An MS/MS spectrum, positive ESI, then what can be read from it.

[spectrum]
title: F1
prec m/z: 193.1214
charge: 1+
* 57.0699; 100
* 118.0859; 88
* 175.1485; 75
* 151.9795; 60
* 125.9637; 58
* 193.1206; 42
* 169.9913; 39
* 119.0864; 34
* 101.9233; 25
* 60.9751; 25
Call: Small ions: 57.0699 C4H9+. No confident formula. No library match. Elutes at 285 s. Energy setting: 30.

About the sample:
Sample origin: Lacticaseibacillus casei
Acquired on: Thermo Orbitrap Exploris 120
Method: positive ion mode, reversed phase
Genotype: evolved strain
Dose: 1.5 mM
Material: bacterial cells
Time: 2 hours
Treatment: hydrogen peroxide oxidative stress
Medium: MRS
Dataset: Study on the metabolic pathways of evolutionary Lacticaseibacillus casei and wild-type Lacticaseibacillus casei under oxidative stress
